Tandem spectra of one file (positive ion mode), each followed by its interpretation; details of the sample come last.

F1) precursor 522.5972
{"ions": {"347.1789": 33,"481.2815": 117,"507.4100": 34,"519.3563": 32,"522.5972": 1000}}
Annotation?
The ion is C36H76N+. RT = 9.4 min

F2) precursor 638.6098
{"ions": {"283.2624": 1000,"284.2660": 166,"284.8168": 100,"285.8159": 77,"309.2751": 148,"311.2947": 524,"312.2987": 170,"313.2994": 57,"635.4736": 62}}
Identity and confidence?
Tentative formulas, best first: C40H80NO4+ (score 0.55, explains 43%). Under C40H80NO4+: fragments: 311.2947 C20H39O2+, 283.2624 C18H35O2+. RT = 9.5 min

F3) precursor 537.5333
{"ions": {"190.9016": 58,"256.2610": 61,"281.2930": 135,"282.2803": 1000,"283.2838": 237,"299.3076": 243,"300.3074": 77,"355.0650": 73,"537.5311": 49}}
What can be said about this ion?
Tentative composition C34H69N2O2+. A better scan would help confirm this. RT = 9.5 min

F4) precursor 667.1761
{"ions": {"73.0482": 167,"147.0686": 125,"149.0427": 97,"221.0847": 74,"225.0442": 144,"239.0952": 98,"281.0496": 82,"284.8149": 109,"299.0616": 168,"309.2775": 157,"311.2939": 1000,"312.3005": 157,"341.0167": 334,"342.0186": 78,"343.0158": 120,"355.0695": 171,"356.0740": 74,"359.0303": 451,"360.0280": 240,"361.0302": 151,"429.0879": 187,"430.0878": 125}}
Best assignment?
Likely siloxane background ion. RT = 9.6 min

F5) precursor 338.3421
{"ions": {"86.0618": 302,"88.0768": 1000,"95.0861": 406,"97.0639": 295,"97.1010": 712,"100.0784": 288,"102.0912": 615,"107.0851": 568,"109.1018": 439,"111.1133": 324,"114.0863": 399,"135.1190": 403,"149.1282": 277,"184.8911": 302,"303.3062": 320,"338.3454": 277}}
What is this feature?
The ion is C22H44NO+. RT = 9.9 min

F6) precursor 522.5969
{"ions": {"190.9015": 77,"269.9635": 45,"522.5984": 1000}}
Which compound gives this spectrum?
The ion is C36H76N+. A better scan would help confirm this. RT = 9.9 min

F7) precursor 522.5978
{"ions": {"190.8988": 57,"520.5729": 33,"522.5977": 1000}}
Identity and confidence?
The ion is C36H76N+. A better scan would help confirm this. RT = 9.9 min

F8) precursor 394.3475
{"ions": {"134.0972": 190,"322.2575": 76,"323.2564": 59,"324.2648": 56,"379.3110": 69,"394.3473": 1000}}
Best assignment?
The ion is C28H44N+. A better scan would help confirm this. RT = 10.0 min

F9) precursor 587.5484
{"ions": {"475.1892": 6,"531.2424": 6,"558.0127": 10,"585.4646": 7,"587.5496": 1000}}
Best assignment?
The ion is C36H72N2NaO2+. This ion alone may not settle the call. RT = 10.0 min

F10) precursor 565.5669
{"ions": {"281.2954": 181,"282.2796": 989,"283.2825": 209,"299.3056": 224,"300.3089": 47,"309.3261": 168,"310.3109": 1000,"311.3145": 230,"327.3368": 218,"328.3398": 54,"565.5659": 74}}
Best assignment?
[M+H]+ of C36H72N2O2; probably N-[2-(hexadecanoylamino)ethyl]octadecanamide, CCCCCCCCCCCCCCCCCC(=O)NCCNC(=O)CCCCCCCCCCCCCCC or a near isomer. Class: Fatty Acyls. RT = 10.1 min.
Candidates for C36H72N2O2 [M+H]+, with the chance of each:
N-[2-(hexadecanoylamino)ethyl]octadecanamide, CCCCCCCCCCCCCCCCCC(=O)NCCNC(=O)CCCCCCCCCCCCCCC 0.73
not listed 0.27
Assigned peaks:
m/z 281.2954 C18H37N2+
m/z 282.2796 C18H36NO+
m/z 299.3056 C18H39N2O+
m/z 309.3261 C20H41N2+
m/z 310.3109 C20H40NO+
m/z 327.3368 C20H43N2O+
m/z 565.5659 C36H73N2O2+ (precursor)

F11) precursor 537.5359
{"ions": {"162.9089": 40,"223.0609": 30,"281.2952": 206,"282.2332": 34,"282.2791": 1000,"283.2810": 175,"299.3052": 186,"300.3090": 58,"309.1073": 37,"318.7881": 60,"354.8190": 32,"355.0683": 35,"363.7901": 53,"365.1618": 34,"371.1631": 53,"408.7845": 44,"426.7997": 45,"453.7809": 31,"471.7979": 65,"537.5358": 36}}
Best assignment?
Tentatively N-[2-(hexadecanoylamino)ethyl]hexadecanamide, CCCCCCCCCCCCCCCC(=O)NCCNC(=O)CCCCCCCCCCCCCCC or a related isomer (C34H68N2O2, [M+H]+). Class: Fatty Acyls. RT = 10.1 min.
Candidates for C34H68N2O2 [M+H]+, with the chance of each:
N-[2-(hexadecanoylamino)ethyl]hexadecanamide, CCCCCCCCCCCCCCCC(=O)NCCNC(=O)CCCCCCCCCCCCCCC 0.64
not listed 0.36
Assigned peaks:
m/z 281.2952 C18H37N2+
m/z 282.2791 C18H36NO+
m/z 299.3052 C18H39N2O+
m/z 537.5358 C34H69N2O2+ (precursor)

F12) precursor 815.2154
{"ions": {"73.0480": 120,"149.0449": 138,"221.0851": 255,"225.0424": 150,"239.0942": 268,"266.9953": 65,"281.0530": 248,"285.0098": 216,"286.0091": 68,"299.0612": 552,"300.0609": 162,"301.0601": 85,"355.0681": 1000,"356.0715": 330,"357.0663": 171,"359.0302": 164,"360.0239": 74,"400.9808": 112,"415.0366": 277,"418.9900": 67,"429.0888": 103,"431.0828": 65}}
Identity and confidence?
Low-mass fragments fit 149.0449 C5H9O5+. RT = 10.5 min

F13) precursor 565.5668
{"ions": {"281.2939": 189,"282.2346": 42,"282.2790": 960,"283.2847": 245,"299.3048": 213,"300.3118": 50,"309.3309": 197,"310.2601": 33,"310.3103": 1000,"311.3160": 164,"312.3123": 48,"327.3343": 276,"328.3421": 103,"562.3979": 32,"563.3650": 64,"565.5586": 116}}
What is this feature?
[M+H]+ of C36H72N2O2; probably N-[2-(hexadecanoylamino)ethyl]octadecanamide, CCCCCCCCCCCCCCCCCC(=O)NCCNC(=O)CCCCCCCCCCCCCCC or a near isomer. Class: Fatty Acyls. RT = 10.6 min.
Candidates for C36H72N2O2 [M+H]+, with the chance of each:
N-[2-(hexadecanoylamino)ethyl]octadecanamide, CCCCCCCCCCCCCCCCCC(=O)NCCNC(=O)CCCCCCCCCCCCCCC 0.73
not listed 0.27
Assigned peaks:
m/z 282.2790 C18H36NO+
m/z 299.3048 C18H39N2O+
m/z 310.3103 C20H40NO+

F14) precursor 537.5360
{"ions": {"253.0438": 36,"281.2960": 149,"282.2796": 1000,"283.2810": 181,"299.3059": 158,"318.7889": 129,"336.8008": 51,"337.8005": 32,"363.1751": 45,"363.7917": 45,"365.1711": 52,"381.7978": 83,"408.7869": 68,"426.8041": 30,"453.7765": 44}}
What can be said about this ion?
Tentatively N-[2-(hexadecanoylamino)ethyl]hexadecanamide, CCCCCCCCCCCCCCCC(=O)NCCNC(=O)CCCCCCCCCCCCCCC or a related isomer (C34H68N2O2, [M+H]+). Class: Fatty Acyls. RT = 10.6 min.
Candidates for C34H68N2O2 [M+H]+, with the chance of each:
N-[2-(hexadecanoylamino)ethyl]hexadecanamide, CCCCCCCCCCCCCCCC(=O)NCCNC(=O)CCCCCCCCCCCCCCC 0.64
not listed 0.36
Assigned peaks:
m/z 281.2960 C18H37N2+
m/z 282.2796 C18H36NO+
m/z 299.3059 C18H39N2O+

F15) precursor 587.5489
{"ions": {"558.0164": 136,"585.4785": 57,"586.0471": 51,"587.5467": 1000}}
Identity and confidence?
The ion is C36H72N2NaO2+. This ion alone may not settle the call. RT = 10.7 min

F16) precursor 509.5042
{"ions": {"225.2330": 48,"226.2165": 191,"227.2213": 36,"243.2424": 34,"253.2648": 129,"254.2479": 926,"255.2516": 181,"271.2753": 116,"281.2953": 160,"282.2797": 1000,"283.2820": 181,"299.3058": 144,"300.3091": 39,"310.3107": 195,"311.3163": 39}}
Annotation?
Tentatively N-[2-(tetradecanoylamino)ethyl]hexadecanamide, CCCCCCCCCCCCCCCC(=O)NCCNC(=O)CCCCCCCCCCCCC or a related isomer (C32H64N2O2, [M+H]+). Class: Fatty Acyls. RT = 10.7 min.
Candidates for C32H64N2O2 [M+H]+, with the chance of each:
N-[2-(tetradecanoylamino)ethyl]hexadecanamide, CCCCCCCCCCCCCCCC(=O)NCCNC(=O)CCCCCCCCCCCCC 0.50
not listed 0.50
Assigned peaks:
m/z 225.2330 C14H29N2+
m/z 226.2165 C14H28NO+
m/z 253.2648 C16H33N2+
m/z 254.2479 C16H32NO+
m/z 271.2753 C16H35N2O+
m/z 281.2953 C18H37N2+
m/z 282.2797 C18H36NO+
m/z 299.3058 C18H39N2O+
m/z 310.3107 C20H40NO+ (C12H25NO lost)

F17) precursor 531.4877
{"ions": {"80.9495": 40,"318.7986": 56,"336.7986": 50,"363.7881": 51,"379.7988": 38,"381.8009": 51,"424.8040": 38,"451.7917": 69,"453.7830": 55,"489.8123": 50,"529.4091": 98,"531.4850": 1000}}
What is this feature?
Tentative composition C32H64N2NaO2+. This ion alone may not settle the call. RT = 10.8 min

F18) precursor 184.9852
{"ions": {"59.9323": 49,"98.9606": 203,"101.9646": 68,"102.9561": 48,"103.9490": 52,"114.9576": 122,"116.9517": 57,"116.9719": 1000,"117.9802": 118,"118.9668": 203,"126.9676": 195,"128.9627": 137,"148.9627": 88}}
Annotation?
Likely inorganic or metal-containing ion. RT = 10.9 min

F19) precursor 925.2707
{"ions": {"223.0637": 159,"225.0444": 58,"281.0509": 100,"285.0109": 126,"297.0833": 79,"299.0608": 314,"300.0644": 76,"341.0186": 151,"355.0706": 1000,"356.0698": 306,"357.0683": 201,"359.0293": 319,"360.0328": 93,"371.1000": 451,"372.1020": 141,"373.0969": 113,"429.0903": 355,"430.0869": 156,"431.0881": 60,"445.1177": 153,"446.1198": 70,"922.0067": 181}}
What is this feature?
Likely siloxane background ion. RT = 10.9 min

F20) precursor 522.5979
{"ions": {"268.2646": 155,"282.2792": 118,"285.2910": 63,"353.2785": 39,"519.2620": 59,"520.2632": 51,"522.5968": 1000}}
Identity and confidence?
Tentative composition C36H76N+. A better scan would help confirm this. RT = 11.1 min

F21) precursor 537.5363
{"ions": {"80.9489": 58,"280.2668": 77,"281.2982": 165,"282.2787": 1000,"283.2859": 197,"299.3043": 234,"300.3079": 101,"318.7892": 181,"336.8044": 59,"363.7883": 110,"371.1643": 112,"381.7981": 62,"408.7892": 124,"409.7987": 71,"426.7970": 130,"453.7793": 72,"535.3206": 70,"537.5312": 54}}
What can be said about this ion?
Tentatively N-[2-(hexadecanoylamino)ethyl]hexadecanamide, CCCCCCCCCCCCCCCC(=O)NCCNC(=O)CCCCCCCCCCCCCCC or a related isomer (C34H68N2O2, [M+H]+). RT = 11.2 min

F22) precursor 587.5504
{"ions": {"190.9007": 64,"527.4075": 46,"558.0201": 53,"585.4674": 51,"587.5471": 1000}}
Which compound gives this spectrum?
Likely inorganic or metal-containing ion. A better scan would help confirm this. RT = 11.2 min

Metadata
Organism: Acinonyx jubatus
Mass spectrometer: maXis
Time: day 1 of diet change
Material: feces
Health: healthy
Title: SEED - Cheetah diet / liver necrosis study
